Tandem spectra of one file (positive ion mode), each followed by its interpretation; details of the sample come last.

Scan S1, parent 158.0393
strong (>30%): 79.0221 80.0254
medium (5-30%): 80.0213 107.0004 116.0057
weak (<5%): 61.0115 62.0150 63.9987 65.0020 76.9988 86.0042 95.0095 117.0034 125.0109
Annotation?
Tentative composition C4H13O2S2+. The selected precursor is its M+1 isotope peak. Retention 44 s.

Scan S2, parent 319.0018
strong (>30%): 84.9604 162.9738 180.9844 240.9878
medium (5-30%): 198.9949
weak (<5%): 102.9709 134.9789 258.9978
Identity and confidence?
Likely inorganic or metal-containing ion. (p = 0.80). Retention 44 s.

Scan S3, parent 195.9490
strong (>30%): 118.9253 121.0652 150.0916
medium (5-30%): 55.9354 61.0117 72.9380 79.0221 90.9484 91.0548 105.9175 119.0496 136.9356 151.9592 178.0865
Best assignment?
Likely inorganic or metal-containing ion. This scan alone may not settle the call. (p = 0.78). Retention 44 s.

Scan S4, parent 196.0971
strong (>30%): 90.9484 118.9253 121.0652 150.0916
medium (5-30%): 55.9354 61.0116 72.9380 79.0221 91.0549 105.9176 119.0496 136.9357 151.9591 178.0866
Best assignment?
Ion formula C10H14NO3+; adduct and structure open. Some main peaks are unassigned, so the spectrum may be mixed. Retention 45 s.

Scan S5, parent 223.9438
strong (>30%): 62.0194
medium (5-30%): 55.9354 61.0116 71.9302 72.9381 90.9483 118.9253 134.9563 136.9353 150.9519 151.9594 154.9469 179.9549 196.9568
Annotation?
Likely inorganic or metal-containing ion. (p = 0.80). Retention 45 s.

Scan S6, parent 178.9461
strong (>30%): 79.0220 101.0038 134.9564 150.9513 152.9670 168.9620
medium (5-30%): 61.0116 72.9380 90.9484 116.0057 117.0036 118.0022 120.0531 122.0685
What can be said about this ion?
Likely inorganic or metal-containing ion. (p = 0.80). Retention 45 s.

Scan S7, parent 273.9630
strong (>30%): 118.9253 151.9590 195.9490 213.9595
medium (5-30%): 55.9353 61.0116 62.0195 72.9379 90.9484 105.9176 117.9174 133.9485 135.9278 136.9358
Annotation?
Likely inorganic or metal-containing ion. (p = 0.80). Retention 46 s.

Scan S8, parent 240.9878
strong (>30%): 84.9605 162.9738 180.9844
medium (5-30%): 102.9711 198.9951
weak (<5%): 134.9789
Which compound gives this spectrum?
Likely inorganic or metal-containing ion. (p = 0.80). Retention 46 s.

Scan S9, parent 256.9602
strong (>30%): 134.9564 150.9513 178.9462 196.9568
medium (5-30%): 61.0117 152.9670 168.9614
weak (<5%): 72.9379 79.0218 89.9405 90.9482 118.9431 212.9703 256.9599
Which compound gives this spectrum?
Likely inorganic or metal-containing ion. (p = 0.80). Retention 46 s.

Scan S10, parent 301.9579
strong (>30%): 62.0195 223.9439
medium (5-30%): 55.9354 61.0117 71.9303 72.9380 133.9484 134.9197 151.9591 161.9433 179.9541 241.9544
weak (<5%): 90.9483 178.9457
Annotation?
Likely inorganic or metal-containing ion. (p = 0.80). Retention 46 s.

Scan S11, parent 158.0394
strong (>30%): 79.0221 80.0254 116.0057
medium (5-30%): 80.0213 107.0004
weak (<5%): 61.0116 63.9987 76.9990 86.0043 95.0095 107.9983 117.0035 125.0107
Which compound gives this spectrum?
Tentative composition C4H13O2S2+. The selected precursor is its M+1 isotope peak. Retention 47 s.

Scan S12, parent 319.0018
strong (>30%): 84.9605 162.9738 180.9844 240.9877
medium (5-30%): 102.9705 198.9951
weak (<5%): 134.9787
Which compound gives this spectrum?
Likely inorganic or metal-containing ion. (p = 0.80). Retention 47 s.

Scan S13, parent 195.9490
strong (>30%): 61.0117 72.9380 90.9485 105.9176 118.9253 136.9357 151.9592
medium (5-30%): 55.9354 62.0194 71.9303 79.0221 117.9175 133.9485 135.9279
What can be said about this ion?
Likely inorganic or metal-containing ion. (p = 0.80). Retention 47 s.

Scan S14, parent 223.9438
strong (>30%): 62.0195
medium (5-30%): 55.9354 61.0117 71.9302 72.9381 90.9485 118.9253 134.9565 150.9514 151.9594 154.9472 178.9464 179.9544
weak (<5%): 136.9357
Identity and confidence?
Likely inorganic or metal-containing ion. (p = 0.80). Retention 47 s.

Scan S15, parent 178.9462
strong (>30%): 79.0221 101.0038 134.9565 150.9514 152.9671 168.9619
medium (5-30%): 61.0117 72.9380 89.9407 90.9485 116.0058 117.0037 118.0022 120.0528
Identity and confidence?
Likely inorganic or metal-containing ion. (p = 0.80). Retention 47 s.

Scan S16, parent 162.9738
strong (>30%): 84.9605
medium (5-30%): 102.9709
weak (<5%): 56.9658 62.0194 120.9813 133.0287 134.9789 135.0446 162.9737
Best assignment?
Likely inorganic or metal-containing ion. (p = 0.80). Retention 48 s.

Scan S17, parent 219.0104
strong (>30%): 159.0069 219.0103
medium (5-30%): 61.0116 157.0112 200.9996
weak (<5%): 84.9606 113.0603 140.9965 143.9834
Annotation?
Tentative formulas, best first: C6H8ClN4OS+ (score 0.19, explains 78%). Retention 48 s.

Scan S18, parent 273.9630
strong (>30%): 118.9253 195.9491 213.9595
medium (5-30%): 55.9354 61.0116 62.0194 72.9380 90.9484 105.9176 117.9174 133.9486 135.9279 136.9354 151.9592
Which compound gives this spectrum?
Likely inorganic or metal-containing ion. (p = 0.80). Retention 49 s.

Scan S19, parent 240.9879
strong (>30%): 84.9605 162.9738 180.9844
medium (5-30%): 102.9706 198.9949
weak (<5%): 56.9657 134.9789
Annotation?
Likely inorganic or metal-containing ion. (p = 0.80). Retention 49 s.

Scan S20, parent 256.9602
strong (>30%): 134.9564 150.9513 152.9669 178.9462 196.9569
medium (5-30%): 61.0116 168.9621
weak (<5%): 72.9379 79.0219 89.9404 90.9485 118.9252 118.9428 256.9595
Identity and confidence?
Likely inorganic or metal-containing ion. (p = 0.80). Retention 49 s.

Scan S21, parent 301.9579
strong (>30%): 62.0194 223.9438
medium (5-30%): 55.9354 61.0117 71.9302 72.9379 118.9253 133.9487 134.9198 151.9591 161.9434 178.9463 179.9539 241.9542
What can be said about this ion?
Likely inorganic or metal-containing ion. (p = 0.80). Retention 49 s.

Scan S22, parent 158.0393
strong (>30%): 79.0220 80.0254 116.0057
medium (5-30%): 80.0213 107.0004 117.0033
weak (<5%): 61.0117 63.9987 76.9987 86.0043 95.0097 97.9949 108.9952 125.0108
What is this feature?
Tentative composition C4H13O2S2+. The selected precursor is its M+1 isotope peak. Retention 49 s.

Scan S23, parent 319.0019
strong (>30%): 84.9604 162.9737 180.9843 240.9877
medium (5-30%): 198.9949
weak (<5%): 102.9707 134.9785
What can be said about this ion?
Likely inorganic or metal-containing ion. (p = 0.80). Retention 49 s.

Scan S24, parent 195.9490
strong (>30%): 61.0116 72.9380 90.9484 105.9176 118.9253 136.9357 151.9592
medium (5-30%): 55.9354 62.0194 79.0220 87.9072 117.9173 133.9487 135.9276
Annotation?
Likely inorganic or metal-containing ion. (p = 0.80). Retention 50 s.

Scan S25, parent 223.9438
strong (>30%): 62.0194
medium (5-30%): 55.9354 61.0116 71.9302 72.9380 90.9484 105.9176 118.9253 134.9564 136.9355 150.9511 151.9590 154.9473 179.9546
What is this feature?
Likely inorganic or metal-containing ion. (p = 0.80). Retention 50 s.

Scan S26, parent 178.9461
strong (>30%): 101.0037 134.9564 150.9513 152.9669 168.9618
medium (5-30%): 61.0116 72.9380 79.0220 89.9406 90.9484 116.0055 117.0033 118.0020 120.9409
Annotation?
Likely inorganic or metal-containing ion. (p = 0.80). Retention 50 s.

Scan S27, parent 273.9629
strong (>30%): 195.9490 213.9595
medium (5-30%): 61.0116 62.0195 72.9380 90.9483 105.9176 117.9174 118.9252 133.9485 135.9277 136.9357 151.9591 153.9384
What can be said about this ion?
Likely inorganic or metal-containing ion. (p = 0.80). Retention 51 s.

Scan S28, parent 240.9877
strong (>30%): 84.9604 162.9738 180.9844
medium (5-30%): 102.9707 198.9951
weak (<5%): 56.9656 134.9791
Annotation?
Likely inorganic or metal-containing ion. (p = 0.80). Retention 51 s.

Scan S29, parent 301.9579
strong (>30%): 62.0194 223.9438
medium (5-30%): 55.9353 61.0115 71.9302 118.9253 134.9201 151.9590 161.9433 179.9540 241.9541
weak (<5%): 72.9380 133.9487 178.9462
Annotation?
Likely inorganic or metal-containing ion. (p = 0.80). Retention 51 s.

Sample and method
Organism or sample type: Limonia acidissima
Mass spectrometer: Q Exactive
Material: leaves
Extract: ethyl acetate (100%)
Method: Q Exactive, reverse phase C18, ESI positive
Title: sdiv ecometabolomics toydataset
